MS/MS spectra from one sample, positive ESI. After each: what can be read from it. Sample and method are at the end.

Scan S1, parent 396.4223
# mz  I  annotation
60.0772  4
130.1590  18  C8H20N+
200.2003  4  C12H26NO+
266.2831  4  C18H36N+
284.2930  8  C18H38NO+
285.3018  4
340.3548  20  C22H46NO+ (loss of C4H8)
341.3634  5
394.2549  4
396.4185  100  precursor
Result: Best ion formula, uncertain: C26H54NO+. It comes off at 809 s.
Candidates for C26H53NO [M+H]+, with the chance of each: N,N-dibutyloctadecanamide, CCCCCCCCCCCCCCCCCC(=O)N(CCCC)CCCC (19%); 16-methyl-N-octylheptadecanamide, CCCCCCCCNC(=O)CCCCCCCCCCCCCCC(C)C (8%); N-octyloctadecanamide, CCCCCCCCCCCCCCCCCC(=O)NCCCCCCCC (6%); N-(2-methylpropyl)docosanamide, CCCCCCCCCCCCCCCCCCCCCC(=O)NCC(C)C (4%); other (63%)

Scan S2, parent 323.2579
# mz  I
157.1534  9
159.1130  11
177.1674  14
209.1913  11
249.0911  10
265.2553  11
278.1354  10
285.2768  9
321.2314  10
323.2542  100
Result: Best ion formula, uncertain: C20H35O3+. This scan alone may not settle the call. It comes off at 618 s.

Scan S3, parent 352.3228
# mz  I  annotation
107.0861  14  C8H11+
123.1196  12
161.1361  14
173.1342  15
303.1865  20
309.2211  20
317.2797  23  C22H37O+ (loss of H2O + NH3)
335.2949  100  C22H39O2+ (loss of NH3)
336.2991  29
352.3193  59  precursor
Result: Best ion formula, uncertain: C22H42NO2+. It comes off at 674 s.

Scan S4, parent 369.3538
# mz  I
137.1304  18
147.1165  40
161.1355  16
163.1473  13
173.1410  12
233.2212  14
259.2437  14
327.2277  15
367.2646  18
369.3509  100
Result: The ion is C27H45+. This scan alone may not settle the call. It comes off at 736 s.

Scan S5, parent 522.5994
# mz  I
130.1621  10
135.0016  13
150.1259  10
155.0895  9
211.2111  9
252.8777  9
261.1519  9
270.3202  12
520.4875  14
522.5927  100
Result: Best ion formula, uncertain: C36H76N+. It comes off at 747 s.

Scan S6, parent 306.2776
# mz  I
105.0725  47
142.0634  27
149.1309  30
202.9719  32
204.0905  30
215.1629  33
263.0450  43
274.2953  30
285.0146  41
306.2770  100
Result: Best ion formula, uncertain: C18H37NNaO+. This ion alone may not settle the call. It comes off at 749 s.

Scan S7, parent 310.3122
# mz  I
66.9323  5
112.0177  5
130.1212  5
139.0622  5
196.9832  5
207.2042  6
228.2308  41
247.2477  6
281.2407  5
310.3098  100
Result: Ion C20H40NO+, likely [M+H]+ of C20H39NO; structure open. It comes off at 745 s.

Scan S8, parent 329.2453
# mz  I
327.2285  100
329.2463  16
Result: Formula candidates: C17H33N2O4+, score 0.19. It comes off at 619 s.

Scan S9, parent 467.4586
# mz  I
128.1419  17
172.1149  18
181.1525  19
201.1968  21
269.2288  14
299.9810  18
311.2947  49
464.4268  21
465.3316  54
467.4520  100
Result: Small ions: 128.1419 C8H18N+. It comes off at 767 s.

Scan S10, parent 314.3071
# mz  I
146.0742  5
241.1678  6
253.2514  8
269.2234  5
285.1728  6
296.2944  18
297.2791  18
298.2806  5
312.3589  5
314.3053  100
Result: The ion is C19H40NO2+. It comes off at 681 s.

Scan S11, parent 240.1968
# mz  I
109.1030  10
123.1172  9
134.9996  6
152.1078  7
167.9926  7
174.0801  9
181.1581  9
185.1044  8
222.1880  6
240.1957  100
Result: Best ion formula, uncertain: C14H26NO2+. It comes off at 810 s.

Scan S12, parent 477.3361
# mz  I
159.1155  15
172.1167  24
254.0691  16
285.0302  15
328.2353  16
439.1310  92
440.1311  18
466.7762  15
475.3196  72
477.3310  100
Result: Not annotated. It comes off at 740 s.

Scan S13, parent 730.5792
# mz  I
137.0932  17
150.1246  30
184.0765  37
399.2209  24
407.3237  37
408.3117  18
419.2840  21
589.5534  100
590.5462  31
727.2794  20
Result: Best ion formula, uncertain: C41H81NO7P+. It comes off at 737 s.

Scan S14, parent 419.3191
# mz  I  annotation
127.1495  16  C9H19+
149.0236  100  C8H5O3+
167.0328  11  C8H7O4+
226.9485  5
275.1627  5  C17H23O3+
293.1774  6  C17H25O4+
417.3123  4
Result: Ion C26H43O4+, likely [M+H]+ of C26H42O4; structure open. It comes off at 817 s.
Candidates for C26H42O4 [M+H]+, with the chance of each: Diisononyl phthalate, CC(C)CCCCCCOC(=O)c1ccccc1C(=O)OCCCCCCC(C)C (5%); Octyl decyl phthalate, CCCCCCCCCCOC(=O)c1ccccc1C(=O)OCCCCCCCC (4%); bis(2-ethylheptyl) benzene-1,2-dicarboxylate, CCCCCC(CC)COC(=O)c1ccccc1C(=O)OCC(CC)CCCCC (3%); other (88%)

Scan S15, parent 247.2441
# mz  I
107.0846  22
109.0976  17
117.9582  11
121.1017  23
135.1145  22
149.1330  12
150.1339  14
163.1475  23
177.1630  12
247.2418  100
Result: Best ion formula, uncertain: C18H31+. It comes off at 713 s.

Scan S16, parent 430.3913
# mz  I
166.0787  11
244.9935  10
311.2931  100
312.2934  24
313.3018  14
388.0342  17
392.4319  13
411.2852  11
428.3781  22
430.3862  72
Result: Best ion formula, uncertain: C25H52NO4+. It comes off at 639 s.

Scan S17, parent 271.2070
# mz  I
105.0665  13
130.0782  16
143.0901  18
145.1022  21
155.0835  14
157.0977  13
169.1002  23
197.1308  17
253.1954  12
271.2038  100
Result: Best ion formula, uncertain: C19H27O+. It comes off at 678 s.

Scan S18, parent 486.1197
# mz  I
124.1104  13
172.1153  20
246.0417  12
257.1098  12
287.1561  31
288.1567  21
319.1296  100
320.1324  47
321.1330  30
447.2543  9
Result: Formula candidates: C19H24N3O10S+, score 0.09. It comes off at 754 s.

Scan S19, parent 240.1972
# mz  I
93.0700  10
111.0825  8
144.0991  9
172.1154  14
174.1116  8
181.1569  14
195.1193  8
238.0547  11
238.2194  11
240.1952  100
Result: Best ion formula, uncertain: C14H26NO2+. This scan alone may not settle the call. It comes off at 804 s.

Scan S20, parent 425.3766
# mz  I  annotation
172.1139  5
254.2473  5  C16H32NO+
282.2776  100  C18H36NO+
283.2806  21
300.2885  30  C18H38NO2+
301.2931  8
384.0653  4
423.3582  6
425.3769  8  precursor
Result: Ion C25H49N2O3+, likely [M+H]+ of C25H48N2O3; structure open. It comes off at 762 s.

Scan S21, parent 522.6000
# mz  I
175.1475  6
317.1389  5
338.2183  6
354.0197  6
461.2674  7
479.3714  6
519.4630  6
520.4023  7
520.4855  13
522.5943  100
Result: Best ion formula, uncertain: C36H76N+. This scan alone may not settle the call. It comes off at 749 s.

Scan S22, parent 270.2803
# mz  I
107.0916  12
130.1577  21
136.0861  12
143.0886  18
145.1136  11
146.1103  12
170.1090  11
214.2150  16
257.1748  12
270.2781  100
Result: Best ion formula, uncertain: C17H36NO+. It comes off at 703 s.

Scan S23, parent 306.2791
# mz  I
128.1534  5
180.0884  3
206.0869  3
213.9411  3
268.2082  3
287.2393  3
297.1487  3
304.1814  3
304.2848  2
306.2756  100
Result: Best ion formula, uncertain: C18H37NNaO+. This ion alone may not settle the call. It comes off at 758 s.

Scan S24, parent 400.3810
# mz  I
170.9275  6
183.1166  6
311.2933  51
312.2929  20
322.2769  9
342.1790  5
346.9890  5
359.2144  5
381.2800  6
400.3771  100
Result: Best ion formula, uncertain: C24H50NO3+. This scan alone may not settle the call. It comes off at 648 s.

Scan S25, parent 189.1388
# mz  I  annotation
91.0554  12  C7H7+ (loss of C5H10N2)
93.0757  13
134.0957  40  C9H12N+ (loss of C3H5N)
135.1010  40
145.0898  13
149.1187  100
150.1184  12
159.0914  12  C10H11N2+ (loss of C2H6)
161.1177  13
189.1386  61  precursor
Result: The ion is C12H17N2+. This scan alone may not settle the call. It comes off at 821 s.

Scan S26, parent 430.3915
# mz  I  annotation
311.2935  100  C20H39O2+
312.2955  20
430.3872  99  precursor
Result: Best ion formula, uncertain: C25H52NO4+. This scan alone may not settle the call. It comes off at 633 s.

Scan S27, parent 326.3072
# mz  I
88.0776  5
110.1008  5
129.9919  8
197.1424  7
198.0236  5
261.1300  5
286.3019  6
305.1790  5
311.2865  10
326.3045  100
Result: Best ion formula, uncertain: C20H40NO2+. It comes off at 745 s.

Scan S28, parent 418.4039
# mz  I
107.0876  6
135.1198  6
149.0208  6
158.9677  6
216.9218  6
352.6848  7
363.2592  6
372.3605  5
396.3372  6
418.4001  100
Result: Best ion formula, uncertain: C26H53NNaO+. This ion alone may not settle the call. It comes off at 808 s.

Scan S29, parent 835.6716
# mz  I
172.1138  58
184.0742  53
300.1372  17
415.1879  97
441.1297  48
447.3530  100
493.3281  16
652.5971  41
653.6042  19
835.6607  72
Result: Tentatively the lipid SM 44:4;O3 (C49H93N2O7P, [M+H-H2O]+). It comes off at 763 s.

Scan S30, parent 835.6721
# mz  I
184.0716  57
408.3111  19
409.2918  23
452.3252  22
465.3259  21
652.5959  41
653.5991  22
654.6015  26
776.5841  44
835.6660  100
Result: Best ion formula, uncertain: C49H92N2O6P+. This scan alone may not settle the call. It comes off at 747 s.

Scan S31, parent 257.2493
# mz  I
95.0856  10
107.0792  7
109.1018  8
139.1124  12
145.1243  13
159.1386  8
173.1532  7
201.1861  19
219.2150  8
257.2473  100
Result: The ion is C16H33O2+. It comes off at 743 s.

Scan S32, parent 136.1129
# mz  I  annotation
106.0622  21
106.0807  9
107.0628  10
117.0590  12
119.0744  12
120.0810  13  C8H10N+ (loss of CH4)
121.0878  90
122.0912  13
134.0955  10
136.1117  100  precursor
Result: The ion is C9H14N+. This scan alone may not settle the call. It comes off at 664 s.

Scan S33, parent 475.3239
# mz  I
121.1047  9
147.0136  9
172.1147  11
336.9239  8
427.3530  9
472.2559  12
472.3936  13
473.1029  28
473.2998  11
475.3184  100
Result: Unknown. It comes off at 749 s.

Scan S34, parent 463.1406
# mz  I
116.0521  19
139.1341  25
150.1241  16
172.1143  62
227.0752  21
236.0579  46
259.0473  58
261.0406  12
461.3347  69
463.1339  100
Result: Unassigned. It comes off at 784 s.

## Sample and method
Organism: Veillonella oral taxon 158
Acquired on: maXis
Material: biofilm extract
Data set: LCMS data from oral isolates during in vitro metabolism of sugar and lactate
